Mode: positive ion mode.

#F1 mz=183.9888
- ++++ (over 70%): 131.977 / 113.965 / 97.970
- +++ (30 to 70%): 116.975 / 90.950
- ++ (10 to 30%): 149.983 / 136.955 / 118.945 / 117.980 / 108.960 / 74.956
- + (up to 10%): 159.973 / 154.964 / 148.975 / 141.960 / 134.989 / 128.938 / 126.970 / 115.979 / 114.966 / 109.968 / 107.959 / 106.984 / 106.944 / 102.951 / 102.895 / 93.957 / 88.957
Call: Likely inorganic or metal-containing ion. tR 10.1 min.

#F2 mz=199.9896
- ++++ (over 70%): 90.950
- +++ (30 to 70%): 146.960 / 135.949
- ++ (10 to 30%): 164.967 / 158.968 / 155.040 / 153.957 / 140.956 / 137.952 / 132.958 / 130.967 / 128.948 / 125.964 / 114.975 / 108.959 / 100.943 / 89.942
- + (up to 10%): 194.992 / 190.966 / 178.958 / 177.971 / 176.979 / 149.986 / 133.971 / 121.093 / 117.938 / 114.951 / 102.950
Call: Likely inorganic or metal-containing ion. A better scan would help confirm this. tR 10.1 min.

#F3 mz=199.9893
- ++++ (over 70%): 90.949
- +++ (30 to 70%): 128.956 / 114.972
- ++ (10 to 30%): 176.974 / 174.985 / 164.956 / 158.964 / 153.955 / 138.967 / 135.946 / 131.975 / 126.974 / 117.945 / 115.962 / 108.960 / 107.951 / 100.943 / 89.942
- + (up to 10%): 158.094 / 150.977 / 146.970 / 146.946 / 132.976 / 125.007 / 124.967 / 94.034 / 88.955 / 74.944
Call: Likely inorganic or metal-containing ion. tR 10.1 min.

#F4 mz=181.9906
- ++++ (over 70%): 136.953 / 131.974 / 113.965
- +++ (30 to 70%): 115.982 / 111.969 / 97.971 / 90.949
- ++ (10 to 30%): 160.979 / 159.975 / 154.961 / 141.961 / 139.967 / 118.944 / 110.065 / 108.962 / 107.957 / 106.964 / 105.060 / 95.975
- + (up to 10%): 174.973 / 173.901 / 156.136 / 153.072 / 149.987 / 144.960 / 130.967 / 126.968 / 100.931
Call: Likely inorganic or metal-containing ion. tR 10.1 min.

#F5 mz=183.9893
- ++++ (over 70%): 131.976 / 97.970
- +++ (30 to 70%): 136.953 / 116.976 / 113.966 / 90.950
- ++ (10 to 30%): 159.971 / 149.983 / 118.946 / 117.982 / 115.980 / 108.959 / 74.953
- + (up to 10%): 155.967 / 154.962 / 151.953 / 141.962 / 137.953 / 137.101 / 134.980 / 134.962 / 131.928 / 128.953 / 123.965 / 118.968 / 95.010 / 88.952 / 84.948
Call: Likely inorganic or metal-containing ion. tR 10.1 min.

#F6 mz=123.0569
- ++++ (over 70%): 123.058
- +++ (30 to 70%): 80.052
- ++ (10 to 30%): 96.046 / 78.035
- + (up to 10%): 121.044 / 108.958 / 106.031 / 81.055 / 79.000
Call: Precursor loses HCN to 96.046, HNCO to 80.052, CH3NO to 78.035. Low-mass fragments fit 78.035 C5H4N+. Formula: undetermined. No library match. tR 10.2 min.

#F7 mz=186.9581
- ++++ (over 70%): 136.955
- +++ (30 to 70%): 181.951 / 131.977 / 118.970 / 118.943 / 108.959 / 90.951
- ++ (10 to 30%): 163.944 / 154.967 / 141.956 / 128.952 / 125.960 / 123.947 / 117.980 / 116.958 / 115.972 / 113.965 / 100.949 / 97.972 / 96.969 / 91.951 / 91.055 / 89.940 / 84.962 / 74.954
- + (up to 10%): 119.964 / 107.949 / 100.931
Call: Likely inorganic or metal-containing ion. A better scan would help confirm this. tR 10.1 min.

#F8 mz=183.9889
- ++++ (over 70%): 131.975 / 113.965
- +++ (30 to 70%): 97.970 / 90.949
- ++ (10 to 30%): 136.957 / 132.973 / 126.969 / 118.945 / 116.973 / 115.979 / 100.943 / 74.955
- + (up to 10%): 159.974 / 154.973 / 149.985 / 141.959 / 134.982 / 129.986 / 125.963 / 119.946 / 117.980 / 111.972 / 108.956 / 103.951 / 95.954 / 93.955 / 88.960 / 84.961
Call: Likely inorganic or metal-containing ion. tR 10.1 min.

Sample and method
Organism: Mus musculus
Mass spectrometer: maXis
Study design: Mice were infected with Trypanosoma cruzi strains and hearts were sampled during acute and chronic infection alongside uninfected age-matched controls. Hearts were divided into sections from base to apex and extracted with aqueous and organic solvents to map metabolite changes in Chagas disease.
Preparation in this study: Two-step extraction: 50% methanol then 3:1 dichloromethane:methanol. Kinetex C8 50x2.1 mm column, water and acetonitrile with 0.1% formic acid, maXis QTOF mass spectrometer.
Material: heart tissue
Health: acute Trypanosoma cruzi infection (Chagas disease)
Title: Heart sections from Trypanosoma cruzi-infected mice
